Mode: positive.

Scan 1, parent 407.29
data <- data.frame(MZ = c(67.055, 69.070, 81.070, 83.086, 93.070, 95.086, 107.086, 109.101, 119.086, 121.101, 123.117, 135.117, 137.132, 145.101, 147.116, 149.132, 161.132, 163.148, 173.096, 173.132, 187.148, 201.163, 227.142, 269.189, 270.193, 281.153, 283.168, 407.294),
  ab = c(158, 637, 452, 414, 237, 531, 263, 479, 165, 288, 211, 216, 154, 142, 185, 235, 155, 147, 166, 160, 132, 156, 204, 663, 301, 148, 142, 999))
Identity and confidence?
By mass alone: 173.132 C13H17+, 163.148 C12H19+, 161.132 C12H17+, 149.132 C11H17+, 147.116 C11H15+, 145.101 C11H13+, 137.132 C10H17+, 135.117 C10H15+, 123.117 C9H15+, 121.101 C9H13+, 119.086 C9H11+, 109.101 C8H13+, 107.086 C8H11+, 95.086 C7H11+, 93.070 C7H9+. It comes off at 58.4 min.

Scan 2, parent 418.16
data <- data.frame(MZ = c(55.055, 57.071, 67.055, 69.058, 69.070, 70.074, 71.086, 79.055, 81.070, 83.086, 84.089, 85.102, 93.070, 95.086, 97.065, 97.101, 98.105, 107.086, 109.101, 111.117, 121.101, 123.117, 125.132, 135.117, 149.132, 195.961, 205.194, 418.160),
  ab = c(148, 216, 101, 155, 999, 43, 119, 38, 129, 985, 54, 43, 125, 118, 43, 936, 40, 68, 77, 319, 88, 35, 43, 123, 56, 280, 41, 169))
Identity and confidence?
By mass alone: 149.132 C11H17+, 135.117 C10H15+, 121.101 C9H13+, 111.117 C8H15+, 109.101 C8H13+, 107.086 C8H11+, 97.101 C7H13+, 95.086 C7H11+, 93.070 C7H9+. It comes off at 58.4 min.

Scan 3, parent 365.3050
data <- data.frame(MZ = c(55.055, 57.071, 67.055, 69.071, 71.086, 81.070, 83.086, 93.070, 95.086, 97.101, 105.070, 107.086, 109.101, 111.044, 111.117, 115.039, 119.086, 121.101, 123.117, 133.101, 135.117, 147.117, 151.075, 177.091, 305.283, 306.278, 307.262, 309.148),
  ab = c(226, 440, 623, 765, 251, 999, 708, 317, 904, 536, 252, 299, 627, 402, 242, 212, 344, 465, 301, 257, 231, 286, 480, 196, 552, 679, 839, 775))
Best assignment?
By mass alone: 147.117 C11H15+, 135.117 C10H15+, 133.101 C10H13+, 123.117 C9H15+, 121.101 C9H13+, 119.086 C9H11+, 115.039 C5H7O3+, 111.117 C8H15+, 111.044 C6H7O2+, 109.101 C8H13+, 107.086 C8H11+, 105.070 C8H9+, 97.101 C7H13+, 95.086 C7H11+, 93.070 C7H9+. It comes off at 58.5 min.

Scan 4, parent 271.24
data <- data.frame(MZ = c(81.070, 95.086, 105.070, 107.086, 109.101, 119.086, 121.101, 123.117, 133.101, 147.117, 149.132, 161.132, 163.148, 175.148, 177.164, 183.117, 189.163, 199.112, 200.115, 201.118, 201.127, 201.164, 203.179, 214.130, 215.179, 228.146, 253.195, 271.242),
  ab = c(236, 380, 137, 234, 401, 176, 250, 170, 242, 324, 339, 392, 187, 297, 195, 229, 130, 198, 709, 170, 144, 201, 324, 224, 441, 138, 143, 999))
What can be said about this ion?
By mass alone: 163.148 C12H19+, 161.132 C12H17+, 149.132 C11H17+, 147.117 C11H15+, 133.101 C10H13+, 123.117 C9H15+, 121.101 C9H13+, 109.101 C8H13+, 107.086 C8H11+, 95.086 C7H11+. It comes off at 58.5 min.

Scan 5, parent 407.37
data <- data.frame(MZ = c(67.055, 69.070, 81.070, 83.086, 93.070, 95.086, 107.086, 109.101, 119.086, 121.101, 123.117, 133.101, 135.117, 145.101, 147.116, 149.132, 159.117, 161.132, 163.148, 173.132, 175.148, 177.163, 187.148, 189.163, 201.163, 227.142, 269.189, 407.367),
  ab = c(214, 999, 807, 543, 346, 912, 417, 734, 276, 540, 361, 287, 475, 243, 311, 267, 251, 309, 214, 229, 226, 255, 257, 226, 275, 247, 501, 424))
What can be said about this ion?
By mass alone: 173.132 C13H17+, 163.148 C12H19+, 161.132 C12H17+, 159.117 C12H15+, 149.132 C11H17+, 147.116 C11H15+, 145.101 C11H13+, 135.117 C10H15+, 133.101 C10H13+, 123.117 C9H15+, 121.101 C9H13+, 119.086 C9H11+, 109.101 C8H13+, 107.086 C8H11+, 95.086 C7H11+, 93.070 C7H9+. It comes off at 58.5 min.

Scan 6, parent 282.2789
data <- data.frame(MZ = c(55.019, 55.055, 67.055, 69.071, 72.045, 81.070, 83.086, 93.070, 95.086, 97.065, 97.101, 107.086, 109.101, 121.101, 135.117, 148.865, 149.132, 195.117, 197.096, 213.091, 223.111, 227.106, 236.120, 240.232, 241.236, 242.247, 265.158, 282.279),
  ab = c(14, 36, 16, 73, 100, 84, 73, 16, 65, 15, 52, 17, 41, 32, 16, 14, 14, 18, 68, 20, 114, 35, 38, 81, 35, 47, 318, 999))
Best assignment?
By mass alone: 109.101 C8H13+, 97.101 C7H13+. It comes off at 58.5 min.

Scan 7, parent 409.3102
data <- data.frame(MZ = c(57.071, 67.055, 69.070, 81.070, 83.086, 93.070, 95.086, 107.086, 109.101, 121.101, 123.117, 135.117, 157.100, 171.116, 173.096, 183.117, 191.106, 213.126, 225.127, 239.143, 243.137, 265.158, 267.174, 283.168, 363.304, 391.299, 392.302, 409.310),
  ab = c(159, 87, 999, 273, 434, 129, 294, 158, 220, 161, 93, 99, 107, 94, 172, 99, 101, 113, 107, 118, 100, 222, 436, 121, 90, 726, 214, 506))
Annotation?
By mass alone: 171.116 C13H15+, 135.117 C10H15+, 123.117 C9H15+, 121.101 C9H13+, 109.101 C8H13+, 107.086 C8H11+, 95.086 C7H11+, 93.070 C7H9+. It comes off at 58.5 min.

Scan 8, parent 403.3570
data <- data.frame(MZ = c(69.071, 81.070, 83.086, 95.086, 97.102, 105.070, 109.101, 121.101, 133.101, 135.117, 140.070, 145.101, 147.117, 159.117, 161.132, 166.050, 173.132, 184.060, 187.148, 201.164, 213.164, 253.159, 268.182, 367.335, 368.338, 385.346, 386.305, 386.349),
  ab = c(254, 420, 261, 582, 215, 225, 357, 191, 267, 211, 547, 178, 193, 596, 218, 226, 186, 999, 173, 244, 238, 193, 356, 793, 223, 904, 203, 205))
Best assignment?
By mass alone: 173.132 C13H17+, 161.132 C12H17+, 159.117 C12H15+, 147.117 C11H15+, 145.101 C11H13+, 140.070 C7H10NO2+, 135.117 C10H15+, 133.101 C10H13+, 121.101 C9H13+, 109.101 C8H13+, 105.070 C8H9+. It comes off at 58.5 min.

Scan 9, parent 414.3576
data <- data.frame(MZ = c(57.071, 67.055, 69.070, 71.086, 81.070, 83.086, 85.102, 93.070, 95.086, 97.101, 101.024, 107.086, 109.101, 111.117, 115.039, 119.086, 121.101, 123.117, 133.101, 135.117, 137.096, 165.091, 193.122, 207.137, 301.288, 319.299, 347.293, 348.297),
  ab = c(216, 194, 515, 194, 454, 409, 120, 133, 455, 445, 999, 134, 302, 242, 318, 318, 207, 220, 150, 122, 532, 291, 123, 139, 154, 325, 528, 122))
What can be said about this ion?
By mass alone: 137.096 C9H13O+, 135.117 C10H15+, 133.101 C10H13+, 123.117 C9H15+, 121.101 C9H13+, 119.086 C9H11+, 115.039 C5H7O3+, 111.117 C8H15+, 109.101 C8H13+, 107.086 C8H11+, 101.024 C4H5O3+, 97.101 C7H13+, 95.086 C7H11+. It comes off at 58.6 min.

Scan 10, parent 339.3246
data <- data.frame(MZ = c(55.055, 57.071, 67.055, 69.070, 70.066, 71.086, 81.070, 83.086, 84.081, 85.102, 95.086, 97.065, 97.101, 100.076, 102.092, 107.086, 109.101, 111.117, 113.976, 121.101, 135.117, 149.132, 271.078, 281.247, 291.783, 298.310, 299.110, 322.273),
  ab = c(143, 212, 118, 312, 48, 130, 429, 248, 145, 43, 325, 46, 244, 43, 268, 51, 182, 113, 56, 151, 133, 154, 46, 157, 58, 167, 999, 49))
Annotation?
By mass alone: 135.117 C10H15+, 121.101 C9H13+, 111.117 C8H15+, 109.101 C8H13+, 107.086 C8H11+, 102.092 C5H12NO+, 97.101 C7H13+, 95.086 C7H11+. It comes off at 58.6 min.

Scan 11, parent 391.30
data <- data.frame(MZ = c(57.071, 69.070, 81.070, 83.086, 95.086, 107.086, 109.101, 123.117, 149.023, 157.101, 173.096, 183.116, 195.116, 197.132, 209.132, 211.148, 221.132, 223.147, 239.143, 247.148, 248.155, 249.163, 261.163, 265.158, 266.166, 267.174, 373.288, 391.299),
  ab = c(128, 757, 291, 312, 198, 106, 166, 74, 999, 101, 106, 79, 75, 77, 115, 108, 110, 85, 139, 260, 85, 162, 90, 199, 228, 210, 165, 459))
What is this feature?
By mass alone: 157.101 C12H13+, 123.117 C9H15+, 109.101 C8H13+, 107.086 C8H11+, 95.086 C7H11+. It comes off at 58.6 min.

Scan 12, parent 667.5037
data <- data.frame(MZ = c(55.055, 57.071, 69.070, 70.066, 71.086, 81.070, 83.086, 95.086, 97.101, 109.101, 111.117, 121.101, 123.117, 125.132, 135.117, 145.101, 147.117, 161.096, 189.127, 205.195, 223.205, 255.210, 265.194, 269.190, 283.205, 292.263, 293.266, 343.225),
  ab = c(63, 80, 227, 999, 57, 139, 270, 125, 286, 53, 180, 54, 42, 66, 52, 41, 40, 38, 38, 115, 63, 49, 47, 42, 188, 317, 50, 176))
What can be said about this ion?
By mass alone: 135.117 C10H15+, 125.132 C9H17+, 121.101 C9H13+, 111.117 C8H15+, 109.101 C8H13+, 97.101 C7H13+, 95.086 C7H11+. It comes off at 58.6 min.

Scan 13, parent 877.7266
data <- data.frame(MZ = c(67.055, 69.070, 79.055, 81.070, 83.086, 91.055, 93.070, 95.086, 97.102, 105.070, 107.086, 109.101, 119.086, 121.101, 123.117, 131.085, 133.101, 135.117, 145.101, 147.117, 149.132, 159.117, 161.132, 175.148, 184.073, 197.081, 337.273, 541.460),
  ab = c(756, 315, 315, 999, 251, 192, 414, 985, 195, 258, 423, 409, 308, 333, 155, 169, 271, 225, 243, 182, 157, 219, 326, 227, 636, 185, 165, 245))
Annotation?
By mass alone: 161.132 C12H17+, 159.117 C12H15+, 149.132 C11H17+, 147.117 C11H15+, 145.101 C11H13+, 135.117 C10H15+, 133.101 C10H13+, 131.085 C10H11+, 123.117 C9H15+, 121.101 C9H13+, 119.086 C9H11+, 109.101 C8H13+, 107.086 C8H11+, 105.070 C8H9+, 95.086 C7H11+, 93.070 C7H9+. It comes off at 58.6 min.

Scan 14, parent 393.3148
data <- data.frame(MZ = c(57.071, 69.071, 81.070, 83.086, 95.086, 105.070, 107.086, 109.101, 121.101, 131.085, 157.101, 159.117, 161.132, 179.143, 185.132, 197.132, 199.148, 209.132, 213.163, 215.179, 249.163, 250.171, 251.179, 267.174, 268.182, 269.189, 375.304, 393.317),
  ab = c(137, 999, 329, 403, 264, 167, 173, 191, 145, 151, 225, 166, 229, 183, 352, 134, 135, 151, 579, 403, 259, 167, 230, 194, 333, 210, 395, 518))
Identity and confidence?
By mass alone: 161.132 C12H17+, 159.117 C12H15+, 157.101 C12H13+, 131.085 C10H11+, 121.101 C9H13+, 109.101 C8H13+, 107.086 C8H11+, 105.070 C8H9+. It comes off at 58.6 min.

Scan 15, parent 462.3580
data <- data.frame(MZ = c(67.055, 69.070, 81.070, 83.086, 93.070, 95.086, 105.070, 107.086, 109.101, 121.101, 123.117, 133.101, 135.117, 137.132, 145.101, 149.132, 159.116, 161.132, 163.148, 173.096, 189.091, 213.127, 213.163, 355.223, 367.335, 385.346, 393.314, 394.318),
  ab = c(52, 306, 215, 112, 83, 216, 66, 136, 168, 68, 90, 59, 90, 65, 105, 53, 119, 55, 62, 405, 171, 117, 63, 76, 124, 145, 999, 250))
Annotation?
By mass alone: 163.148 C12H19+, 161.132 C12H17+, 159.116 C12H15+, 149.132 C11H17+, 145.101 C11H13+, 137.132 C10H17+, 135.117 C10H15+, 133.101 C10H13+, 123.117 C9H15+, 121.101 C9H13+, 109.101 C8H13+, 107.086 C8H11+, 105.070 C8H9+, 95.086 C7H11+, 93.070 C7H9+. It comes off at 58.6 min.

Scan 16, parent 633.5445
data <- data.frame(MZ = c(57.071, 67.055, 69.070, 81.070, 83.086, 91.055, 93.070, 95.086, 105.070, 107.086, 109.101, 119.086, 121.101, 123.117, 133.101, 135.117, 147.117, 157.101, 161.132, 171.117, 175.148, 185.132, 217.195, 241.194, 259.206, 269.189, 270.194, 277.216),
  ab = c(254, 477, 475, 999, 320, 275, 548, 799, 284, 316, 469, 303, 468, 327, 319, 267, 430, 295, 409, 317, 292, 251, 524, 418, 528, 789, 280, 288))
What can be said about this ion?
By mass alone: 171.117 C13H15+, 161.132 C12H17+, 157.101 C12H13+, 147.117 C11H15+, 135.117 C10H15+, 133.101 C10H13+, 123.117 C9H15+, 121.101 C9H13+, 119.086 C9H11+, 109.101 C8H13+, 107.086 C8H11+, 105.070 C8H9+, 93.070 C7H9+, 91.055 C7H7+. Possible markers: 91.055 (benzyl or tropylium). It comes off at 58.7 min.

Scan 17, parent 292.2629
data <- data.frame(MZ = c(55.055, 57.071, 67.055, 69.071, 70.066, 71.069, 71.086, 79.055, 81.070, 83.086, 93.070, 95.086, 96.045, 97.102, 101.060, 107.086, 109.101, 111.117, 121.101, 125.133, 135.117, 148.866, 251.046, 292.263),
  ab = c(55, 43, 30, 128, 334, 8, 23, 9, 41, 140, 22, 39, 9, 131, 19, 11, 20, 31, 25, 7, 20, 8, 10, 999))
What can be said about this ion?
By mass alone: 135.117 C10H15+, 121.101 C9H13+, 111.117 C8H15+, 109.101 C8H13+, 97.102 C7H13+, 93.070 C7H9+. It comes off at 58.7 min.

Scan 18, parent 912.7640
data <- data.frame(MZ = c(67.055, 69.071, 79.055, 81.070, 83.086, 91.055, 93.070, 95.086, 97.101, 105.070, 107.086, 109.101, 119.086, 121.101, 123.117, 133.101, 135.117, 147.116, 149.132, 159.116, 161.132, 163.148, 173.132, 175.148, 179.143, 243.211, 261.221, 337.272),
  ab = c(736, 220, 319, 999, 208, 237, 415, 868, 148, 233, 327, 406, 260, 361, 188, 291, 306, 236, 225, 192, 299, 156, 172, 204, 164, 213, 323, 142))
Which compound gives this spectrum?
By mass alone: 173.132 C13H17+, 163.148 C12H19+, 161.132 C12H17+, 159.116 C12H15+, 149.132 C11H17+, 147.116 C11H15+, 135.117 C10H15+, 133.101 C10H13+, 123.117 C9H15+, 121.101 C9H13+, 119.086 C9H11+, 109.101 C8H13+, 107.086 C8H11+, 105.070 C8H9+, 97.101 C7H13+, 95.086 C7H11+, 93.070 C7H9+, 91.055 C7H7+. Possible markers: 91.055 (benzyl or tropylium). It comes off at 58.7 min.

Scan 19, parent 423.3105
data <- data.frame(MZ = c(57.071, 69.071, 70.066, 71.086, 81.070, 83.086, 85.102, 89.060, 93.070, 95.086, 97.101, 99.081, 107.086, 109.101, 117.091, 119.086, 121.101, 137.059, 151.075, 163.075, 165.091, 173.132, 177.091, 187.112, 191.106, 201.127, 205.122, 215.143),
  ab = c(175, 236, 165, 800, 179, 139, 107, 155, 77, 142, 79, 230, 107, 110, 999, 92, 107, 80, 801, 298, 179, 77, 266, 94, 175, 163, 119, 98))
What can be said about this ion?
By mass alone: 173.132 C13H17+, 165.091 C10H13O2+, 151.075 C9H11O2+, 137.059 C8H9O2+, 121.101 C9H13+, 119.086 C9H11+, 117.091 C6H13O2+, 109.101 C8H13+, 107.086 C8H11+, 99.081 C6H11O+, 97.101 C7H13+, 95.086 C7H11+, 93.070 C7H9+, 89.060 C4H9O2+. Possible markers: 89.060 (polyethylene glycol unit). It comes off at 58.7 min.

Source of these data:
Species: Aspergillus wentii
Acquired on: Q Exactive
Dataset: FAC-MS A terreus
